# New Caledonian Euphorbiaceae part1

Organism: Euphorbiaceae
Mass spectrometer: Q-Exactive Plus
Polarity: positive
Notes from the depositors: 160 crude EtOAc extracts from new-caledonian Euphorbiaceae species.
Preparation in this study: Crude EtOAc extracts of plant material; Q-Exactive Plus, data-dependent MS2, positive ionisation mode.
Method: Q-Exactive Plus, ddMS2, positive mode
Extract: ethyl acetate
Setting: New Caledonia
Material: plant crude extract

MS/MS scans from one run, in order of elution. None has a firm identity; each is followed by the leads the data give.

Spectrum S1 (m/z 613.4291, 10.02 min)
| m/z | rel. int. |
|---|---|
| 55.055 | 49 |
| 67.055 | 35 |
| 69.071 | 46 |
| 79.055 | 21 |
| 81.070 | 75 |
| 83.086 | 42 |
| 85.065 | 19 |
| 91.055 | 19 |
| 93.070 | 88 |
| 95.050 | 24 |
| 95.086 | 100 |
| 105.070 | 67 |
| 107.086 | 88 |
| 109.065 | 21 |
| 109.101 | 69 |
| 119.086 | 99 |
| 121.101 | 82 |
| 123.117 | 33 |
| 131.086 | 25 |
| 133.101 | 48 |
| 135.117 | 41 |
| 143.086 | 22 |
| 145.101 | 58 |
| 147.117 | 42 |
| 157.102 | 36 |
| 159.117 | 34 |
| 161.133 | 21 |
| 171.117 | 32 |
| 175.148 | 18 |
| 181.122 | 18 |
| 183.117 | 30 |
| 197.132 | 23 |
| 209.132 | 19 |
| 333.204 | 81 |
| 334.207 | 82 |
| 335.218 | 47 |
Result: By mass alone: 171.117 C13H15+, 161.133 C12H17+, 159.117 C12H15+, 157.102 C12H13+, 147.117 C11H15+, 145.101 C11H13+, 143.086 C11H11+, 131.086 C10H11+, 123.117 C9H15+, 119.086 C9H11+, 109.101 C8H13+, 109.065 C7H9O+, 107.086 C8H11+, 105.070 C8H9+, 95.086 C7H11+, 95.050 C6H7O+, 93.070 C7H9+, 91.055 C7H7+, 85.065 C5H9O+, 83.086 C6H11+, 81.070 C6H9+, 79.055 C6H7+, 67.055 C5H7+.

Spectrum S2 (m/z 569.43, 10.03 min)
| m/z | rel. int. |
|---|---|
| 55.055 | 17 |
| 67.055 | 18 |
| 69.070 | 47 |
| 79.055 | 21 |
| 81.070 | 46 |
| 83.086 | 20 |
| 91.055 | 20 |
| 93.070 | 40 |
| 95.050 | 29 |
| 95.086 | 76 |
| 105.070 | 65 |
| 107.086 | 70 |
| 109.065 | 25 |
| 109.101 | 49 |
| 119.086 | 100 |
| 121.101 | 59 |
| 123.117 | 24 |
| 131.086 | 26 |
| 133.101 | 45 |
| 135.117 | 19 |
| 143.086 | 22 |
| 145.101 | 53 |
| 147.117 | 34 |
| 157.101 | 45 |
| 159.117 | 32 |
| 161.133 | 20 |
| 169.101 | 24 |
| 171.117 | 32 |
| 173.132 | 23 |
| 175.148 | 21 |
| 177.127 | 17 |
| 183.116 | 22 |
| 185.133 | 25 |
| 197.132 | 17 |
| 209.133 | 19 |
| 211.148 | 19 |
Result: By mass alone: 173.132 C13H17+, 171.117 C13H15+, 169.101 C13H13+, 161.133 C12H17+, 159.117 C12H15+, 157.101 C12H13+, 147.117 C11H15+, 145.101 C11H13+, 143.086 C11H11+, 131.086 C10H11+, 123.117 C9H15+, 119.086 C9H11+, 109.101 C8H13+, 109.065 C7H9O+, 107.086 C8H11+, 105.070 C8H9+, 95.086 C7H11+, 95.050 C6H7O+, 93.070 C7H9+, 91.055 C7H7+, 83.086 C6H11+, 81.070 C6H9+, 79.055 C6H7+, 69.070 C5H9+.

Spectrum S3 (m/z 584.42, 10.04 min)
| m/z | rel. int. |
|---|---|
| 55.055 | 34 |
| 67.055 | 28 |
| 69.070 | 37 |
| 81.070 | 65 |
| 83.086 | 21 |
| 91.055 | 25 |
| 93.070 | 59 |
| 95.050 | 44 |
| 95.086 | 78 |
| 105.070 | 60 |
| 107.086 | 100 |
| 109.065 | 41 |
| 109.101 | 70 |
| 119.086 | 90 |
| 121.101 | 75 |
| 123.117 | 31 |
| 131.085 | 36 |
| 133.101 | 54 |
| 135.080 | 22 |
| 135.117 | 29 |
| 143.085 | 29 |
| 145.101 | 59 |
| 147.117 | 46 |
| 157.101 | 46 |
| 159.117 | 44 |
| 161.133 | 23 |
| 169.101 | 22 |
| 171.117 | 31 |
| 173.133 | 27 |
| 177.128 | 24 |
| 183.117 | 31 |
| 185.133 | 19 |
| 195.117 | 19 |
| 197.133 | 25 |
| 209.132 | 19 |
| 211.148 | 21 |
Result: By mass alone: 173.133 C13H17+, 171.117 C13H15+, 169.101 C13H13+, 161.133 C12H17+, 159.117 C12H15+, 157.101 C12H13+, 147.117 C11H15+, 145.101 C11H13+, 143.085 C11H11+, 135.080 C9H11O+, 131.085 C10H11+, 123.117 C9H15+, 119.086 C9H11+, 109.101 C8H13+, 109.065 C7H9O+, 107.086 C8H11+, 105.070 C8H9+, 95.086 C7H11+, 95.050 C6H7O+, 93.070 C7H9+, 91.055 C7H7+, 83.086 C6H11+, 81.070 C6H9+, 69.070 C5H9+, 67.055 C5H7+, 55.055 C4H7+.
